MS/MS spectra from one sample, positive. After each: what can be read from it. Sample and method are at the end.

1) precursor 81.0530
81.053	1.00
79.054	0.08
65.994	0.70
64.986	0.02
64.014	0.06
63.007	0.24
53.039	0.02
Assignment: Tentative composition C5H6N+. What was isolated is the M+1 isotope of that ion. Eluted at 3.4 min.

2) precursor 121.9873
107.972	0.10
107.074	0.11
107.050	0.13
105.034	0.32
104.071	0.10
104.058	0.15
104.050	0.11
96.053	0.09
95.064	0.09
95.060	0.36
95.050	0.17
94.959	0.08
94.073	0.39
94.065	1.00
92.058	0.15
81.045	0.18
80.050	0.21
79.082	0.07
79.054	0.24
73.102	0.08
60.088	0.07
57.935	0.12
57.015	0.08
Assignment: Unknown. Eluted at 3.4 min.

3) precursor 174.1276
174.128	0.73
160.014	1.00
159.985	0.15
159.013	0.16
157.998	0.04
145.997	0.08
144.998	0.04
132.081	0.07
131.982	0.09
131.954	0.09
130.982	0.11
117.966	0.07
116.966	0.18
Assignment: Tentative composition C12H16N+. Another ion of the same compound would help confirm this. Much of the strong signal is not assigned to this ion. Eluted at 3.4 min.

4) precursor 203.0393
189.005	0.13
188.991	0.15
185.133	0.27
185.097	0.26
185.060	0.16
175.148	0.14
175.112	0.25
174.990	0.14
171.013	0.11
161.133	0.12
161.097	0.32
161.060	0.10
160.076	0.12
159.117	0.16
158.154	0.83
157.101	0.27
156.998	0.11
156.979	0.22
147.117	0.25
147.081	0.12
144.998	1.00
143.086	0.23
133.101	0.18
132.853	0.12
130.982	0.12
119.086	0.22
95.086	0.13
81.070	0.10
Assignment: Mass differences fit CH4O to 171.013, C2H6O to 156.998. Low-mass fragments fit 95.086 C7H11+, 81.070 C6H9+. Eluted at 3.4 min.

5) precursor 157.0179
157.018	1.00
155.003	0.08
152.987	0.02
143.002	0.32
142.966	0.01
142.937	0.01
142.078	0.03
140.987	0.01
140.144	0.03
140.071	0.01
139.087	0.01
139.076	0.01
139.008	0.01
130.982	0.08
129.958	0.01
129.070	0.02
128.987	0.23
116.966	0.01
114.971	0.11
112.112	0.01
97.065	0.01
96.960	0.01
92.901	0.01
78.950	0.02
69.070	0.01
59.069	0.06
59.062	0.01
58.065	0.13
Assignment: Mass differences fit C2H4 to 128.987, C3H6 to 114.971. Eluted at 3.4 min.

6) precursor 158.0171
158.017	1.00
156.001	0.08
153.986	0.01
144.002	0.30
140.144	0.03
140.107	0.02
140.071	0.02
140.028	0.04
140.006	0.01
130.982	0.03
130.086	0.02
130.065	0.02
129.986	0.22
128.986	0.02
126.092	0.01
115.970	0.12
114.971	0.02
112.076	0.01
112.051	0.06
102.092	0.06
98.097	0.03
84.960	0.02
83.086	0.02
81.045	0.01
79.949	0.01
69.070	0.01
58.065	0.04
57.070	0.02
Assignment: Likely metal adduct ion. Eluted at 3.4 min.

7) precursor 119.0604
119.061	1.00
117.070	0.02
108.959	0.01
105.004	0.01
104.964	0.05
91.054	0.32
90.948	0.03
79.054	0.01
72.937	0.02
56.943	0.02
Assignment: Ion C7H7N2+, likely [M+H]+ of C7H6N2; structure open. Eluted at 3.5 min.

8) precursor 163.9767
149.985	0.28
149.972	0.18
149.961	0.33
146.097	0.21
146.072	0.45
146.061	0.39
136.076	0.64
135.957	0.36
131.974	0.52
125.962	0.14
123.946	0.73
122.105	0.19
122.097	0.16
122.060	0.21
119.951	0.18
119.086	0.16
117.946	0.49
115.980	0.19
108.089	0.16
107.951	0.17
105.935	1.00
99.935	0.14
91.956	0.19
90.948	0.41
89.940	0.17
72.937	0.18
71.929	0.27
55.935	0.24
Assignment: Likely inorganic or metal-containing ion. Eluted at 3.5 min.

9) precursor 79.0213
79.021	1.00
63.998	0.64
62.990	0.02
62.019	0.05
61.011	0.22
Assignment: [M+H]+ of C2H6OS: Dimethyl sulfoxide, C[S+](C)[O-]. Eluted at 3.5 min.
Possible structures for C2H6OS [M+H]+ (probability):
  Dimethyl sulfoxide, C[S+](C)[O-] 0.90
  something else 0.10
Annotated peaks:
  m/z 79.021 C2H7OS+ (precursor)
  m/z 61.011 C2H5S+ (H2O lost)

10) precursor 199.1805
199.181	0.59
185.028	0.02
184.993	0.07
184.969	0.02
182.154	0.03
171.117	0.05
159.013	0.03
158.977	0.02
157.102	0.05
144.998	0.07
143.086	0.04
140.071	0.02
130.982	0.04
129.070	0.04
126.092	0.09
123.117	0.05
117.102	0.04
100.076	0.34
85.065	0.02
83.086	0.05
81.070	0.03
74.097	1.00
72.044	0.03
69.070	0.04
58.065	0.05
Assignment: [M+H]+ of C11H22N2O; a weak lead is 3-cyclohexyl-1,1-diethylurea, CCN(CC)C(=O)NC1CCCCC1 or something close to it. Likely class: Organic carbonic acids and derivatives. Eluted at 3.5 min.
Possible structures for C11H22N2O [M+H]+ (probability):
  3-cyclohexyl-1,1-diethylurea, CCN(CC)C(=O)NC1CCCCC1 0.27
  something else 0.73
Annotated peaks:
  m/z 199.181 C11H23N2O+ (precursor)
  m/z 126.092 C7H12NO+ (C4H11N lost)
  m/z 123.117 C9H15+ (C2H8N2O lost)
  m/z 100.076 C5H10NO+ (C6H13N lost)
  m/z 83.086 C6H11+ (C5H12N2O lost)
  m/z 74.097 C4H12N+ (C7H11NO lost)
  m/z 69.070 C5H9+ (C6H14N2O lost)
  m/z 58.065 C3H8N+ (C8H15NO lost)

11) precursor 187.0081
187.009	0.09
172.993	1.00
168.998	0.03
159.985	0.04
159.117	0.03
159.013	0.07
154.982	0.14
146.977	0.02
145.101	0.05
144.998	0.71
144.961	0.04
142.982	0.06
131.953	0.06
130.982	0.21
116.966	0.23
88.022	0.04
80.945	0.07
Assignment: Mass differences fit CH4O to 154.982, C2H2O to 144.998. Eluted at 3.5 min.

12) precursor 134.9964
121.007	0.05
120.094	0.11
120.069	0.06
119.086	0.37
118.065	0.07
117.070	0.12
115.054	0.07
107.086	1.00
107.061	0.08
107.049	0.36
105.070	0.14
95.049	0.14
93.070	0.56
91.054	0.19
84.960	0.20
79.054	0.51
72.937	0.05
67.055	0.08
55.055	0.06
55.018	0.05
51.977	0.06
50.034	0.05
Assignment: Low-mass fragments fit 55.018 C3H3O+. Eluted at 3.6 min.

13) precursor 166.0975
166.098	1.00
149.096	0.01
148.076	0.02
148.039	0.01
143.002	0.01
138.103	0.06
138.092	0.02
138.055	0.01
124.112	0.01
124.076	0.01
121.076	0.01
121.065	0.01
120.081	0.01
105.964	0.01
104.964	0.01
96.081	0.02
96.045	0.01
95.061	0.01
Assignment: Ion C8H12N3O+, likely [M+H]+ of C8H11N3O; structure open. Eluted at 3.6 min.
Possible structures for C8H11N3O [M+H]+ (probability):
  CC1=NC2=NC(=O)CCCN2C1 0.44
  2-amino-4-ethyl-6-methylpyrimidine-5-carbaldehyde, CCc1nc(N)nc(C)c1C=O 0.09
  something else 0.47
Annotated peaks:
  m/z 166.098 C8H12N3O+ (precursor)
  m/z 138.103 C7H12N3+ (CO lost)
  m/z 124.076 C7H10NO+ (CH2N2 lost)
  m/z 121.076 C7H9N2+ (CH3NO lost)
  m/z 96.081 C6H10N+ (C2H2N2O lost)
  m/z 96.045 C5H6NO+ (C3H6N2 lost)
  m/z 95.061 C5H7N2+ (C3H5NO lost)

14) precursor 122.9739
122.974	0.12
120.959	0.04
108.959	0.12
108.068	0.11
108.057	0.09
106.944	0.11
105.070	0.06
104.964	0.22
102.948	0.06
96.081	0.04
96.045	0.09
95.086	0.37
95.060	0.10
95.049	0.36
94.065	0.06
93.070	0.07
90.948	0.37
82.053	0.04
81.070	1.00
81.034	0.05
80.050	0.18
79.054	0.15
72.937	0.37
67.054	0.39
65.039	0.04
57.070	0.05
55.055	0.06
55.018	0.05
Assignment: Mass differences fit H2O to 104.964, CH4O to 90.948. Eluted at 3.6 min.

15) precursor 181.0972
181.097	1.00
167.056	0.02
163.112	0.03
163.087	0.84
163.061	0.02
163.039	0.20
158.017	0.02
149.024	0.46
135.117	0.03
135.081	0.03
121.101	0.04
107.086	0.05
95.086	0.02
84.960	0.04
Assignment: Tentative composition C9H13N2O2+. Eluted at 3.6 min.
Annotated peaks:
  m/z 181.097 C9H13N2O2+ (precursor)
  m/z 163.087 C9H11N2O+ (H2O lost)
  m/z 107.086 C8H11+ (CH2N2O2 lost)

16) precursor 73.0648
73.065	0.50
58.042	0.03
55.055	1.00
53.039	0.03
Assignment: Ion C4H9O+, likely [M+H]+ of C4H8O; structure open. Likely class: Organooxygen compounds. Eluted at 3.6 min.
Possible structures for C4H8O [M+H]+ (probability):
  Butanone, CCC(C)=O 0.47
  2-methylpropanal, CC(C)C=O 0.11
  something else 0.42
Annotated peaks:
  m/z 73.065 C4H9O+ (precursor)
  m/z 55.055 C4H7+ (H2O lost)

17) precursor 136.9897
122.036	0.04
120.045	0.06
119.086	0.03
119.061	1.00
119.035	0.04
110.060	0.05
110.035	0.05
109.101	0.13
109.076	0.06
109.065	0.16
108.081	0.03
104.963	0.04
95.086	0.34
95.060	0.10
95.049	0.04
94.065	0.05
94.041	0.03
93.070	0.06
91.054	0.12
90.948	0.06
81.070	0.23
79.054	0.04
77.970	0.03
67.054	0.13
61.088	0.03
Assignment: No confident match or formula. Eluted at 3.6 min.

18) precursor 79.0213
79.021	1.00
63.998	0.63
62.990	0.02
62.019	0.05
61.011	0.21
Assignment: [M+H]+ of C2H6OS: Dimethyl sulfoxide, C[S+](C)[O-]. Eluted at 3.7 min.
Possible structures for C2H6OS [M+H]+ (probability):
  Dimethyl sulfoxide, C[S+](C)[O-] 0.90
  something else 0.10
Annotated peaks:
  m/z 79.021 C2H7OS+ (precursor)
  m/z 61.011 C2H5S+ (H2O lost)

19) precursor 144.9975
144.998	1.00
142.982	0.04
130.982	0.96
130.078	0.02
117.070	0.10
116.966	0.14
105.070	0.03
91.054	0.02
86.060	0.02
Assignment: Likely inorganic or metal-containing ion. Eluted at 3.7 min.

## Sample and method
Instrument: Q Exactive HF
Sample metadata: extract: solid-phase extraction (HLB disk), acetonitrile/water 10:90; method: LC-HRMS Q Exactive HF, positive mode; material: river surface water; setting: river, Luxembourg monitoring
Title: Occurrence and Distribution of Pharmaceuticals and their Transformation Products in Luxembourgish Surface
